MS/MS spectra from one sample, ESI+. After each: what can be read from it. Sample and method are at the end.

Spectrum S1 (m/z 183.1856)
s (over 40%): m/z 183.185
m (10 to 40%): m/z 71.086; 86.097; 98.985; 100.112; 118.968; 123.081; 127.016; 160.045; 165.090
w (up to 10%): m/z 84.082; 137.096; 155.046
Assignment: Ion formula probably C11H23N2+. The call may need more than this one scan. The spectrum may be mixed. It comes off at 5.0 min. CE 30.

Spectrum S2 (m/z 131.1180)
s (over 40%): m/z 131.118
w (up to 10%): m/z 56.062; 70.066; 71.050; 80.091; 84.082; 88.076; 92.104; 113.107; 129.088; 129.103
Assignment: [M+H]+ of C6H14N2O; a weak lead is 1-Piperazineethanol, OCCN1CCNCC1 or something close to it. It comes off at 5.0 min. CE 30.
Peak assignments: 131.118: C6H15N2O+ (precursor) | 113.107: C6H13N2+ | 88.076: C4H10NO+ | 84.082: C5H10N+ | 71.050: C4H7O+ | 70.066: C4H8N+
Structure candidates for C6H14N2O [M+H]+, most likely first: 1-Piperazineethanol, OCCN1CCNCC1 (0.30) | 2-[2-(ethylideneamino)ethylamino]ethanol, CC=NCCNCCO (0.04) | not listed (0.66)

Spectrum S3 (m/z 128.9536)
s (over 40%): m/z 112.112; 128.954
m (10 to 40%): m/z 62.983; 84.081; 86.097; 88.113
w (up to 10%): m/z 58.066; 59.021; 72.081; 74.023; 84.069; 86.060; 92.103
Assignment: No confident match or formula. It comes off at 4.9 min. CE 30.

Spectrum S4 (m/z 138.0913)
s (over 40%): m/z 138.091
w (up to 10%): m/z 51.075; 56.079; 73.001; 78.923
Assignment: Ion formula probably C8H12NO+. It comes off at 5.0 min. CE 30.

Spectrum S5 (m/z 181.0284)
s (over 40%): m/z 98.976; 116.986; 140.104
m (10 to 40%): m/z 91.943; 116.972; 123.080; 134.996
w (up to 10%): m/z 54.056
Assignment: Likely calcium adduct ion: CaC6H9N2O2+. The spectrum may be mixed. It comes off at 5.0 min. CE 30.

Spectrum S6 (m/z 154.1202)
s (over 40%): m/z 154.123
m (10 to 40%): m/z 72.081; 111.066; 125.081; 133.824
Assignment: Ion formula probably C7H17NNaO+. It comes off at 4.9 min. CE 30.
Peak assignments: 72.081: C4H10N+

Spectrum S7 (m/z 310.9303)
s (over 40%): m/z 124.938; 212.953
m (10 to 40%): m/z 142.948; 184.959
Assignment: Likely inorganic or metal-containing ion. It comes off at 5.0 min. CE 30.

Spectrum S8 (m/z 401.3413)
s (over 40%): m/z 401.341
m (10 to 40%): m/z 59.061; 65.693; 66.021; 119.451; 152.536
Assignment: Ion formula probably C27H45O2+. This scan alone may not settle the call. Much of the strong signal is not assigned to this ion. It comes off at 5.0 min. CE 30.

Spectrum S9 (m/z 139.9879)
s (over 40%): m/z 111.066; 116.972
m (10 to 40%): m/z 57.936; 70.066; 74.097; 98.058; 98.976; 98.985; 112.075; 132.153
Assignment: Likely inorganic or metal-containing ion. This scan alone may not settle the call. The spectrum may be mixed. It comes off at 4.9 min. CE 30.

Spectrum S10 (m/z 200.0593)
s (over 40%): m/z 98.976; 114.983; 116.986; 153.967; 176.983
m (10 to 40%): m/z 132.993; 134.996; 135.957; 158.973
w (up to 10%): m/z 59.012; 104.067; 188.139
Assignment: Likely calcium adduct ion: CaC8H13N2Na+. The spectrum may be mixed. It comes off at 5.0 min. CE 30.

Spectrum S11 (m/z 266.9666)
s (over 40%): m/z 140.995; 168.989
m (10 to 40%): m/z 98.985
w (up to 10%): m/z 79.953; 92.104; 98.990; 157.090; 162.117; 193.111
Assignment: [M+H]+ of C3H8O10P2; a weak lead is 2,3-Bisphosphoglyceric acid, O=C(O)C(COP(=O)(O)O)OP(=O)(O)O or something close to it. Class: Organic phosphonic acids and derivatives. It comes off at 4.9 min. CE 30.
Peak assignments: 168.989: C3H6O6P+ | 140.995: C2H6O5P+ | 98.985: H4O4P+
Structure candidates for C3H8O10P2 [M+H]+, most likely first: 2,3-Bisphosphoglyceric acid, O=C(O)C(COP(=O)(O)O)OP(=O)(O)O (0.38) | 1,3-Bisphosphoglyceric acid, O=C(OP(=O)(O)O)C(O)COP(=O)(O)O (0.09) | (1,2-dihydroxy-3-oxo-3-phosphonooxypropyl)phosphonic acid, O=C(OP(=O)(O)O)C(O)C(O)P(=O)(O)O (0.03) | not listed (0.50)

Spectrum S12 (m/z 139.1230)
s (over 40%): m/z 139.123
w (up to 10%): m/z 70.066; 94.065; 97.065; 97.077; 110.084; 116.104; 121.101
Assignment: Ion formula probably C8H15N2+. It comes off at 4.9 min. CE 30.
Peak assignments: 139.123: C8H15N2+ (precursor) | 97.077: C5H9N2+ | 94.065: C6H8N+ | 70.066: C4H8N+
Structure candidates for C8H14N2 [M+H]+, most likely first: 3-[(Z)-but-1-enyl]iminobut-1-en-2-amine, C=C(N)C(C)=NC=CCC (0.13) | 2,4-dimethyl-2-propylimidazole, CCCC1(C)N=CC(C)=N1 (0.04) | not listed (0.83)

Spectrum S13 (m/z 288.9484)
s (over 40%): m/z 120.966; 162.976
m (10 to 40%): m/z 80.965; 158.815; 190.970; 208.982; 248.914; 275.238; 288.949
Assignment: The ion is C3H8NaO10P2+. This scan alone may not settle the call. It comes off at 4.9 min. CE 30.

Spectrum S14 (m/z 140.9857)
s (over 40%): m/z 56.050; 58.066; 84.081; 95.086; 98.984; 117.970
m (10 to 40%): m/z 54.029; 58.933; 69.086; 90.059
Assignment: Unassigned. The spectrum may be mixed. It comes off at 5.0 min. CE 30.

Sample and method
Sample origin: Homo sapiens
Acquired on: Thermo Q Exactive Orbitrap
Run details: material: cultured CD34+-derived reticulocytes; method: lipidomics, positive mode; extract: MeOH:MeCN:H2O (5:3:2)
Data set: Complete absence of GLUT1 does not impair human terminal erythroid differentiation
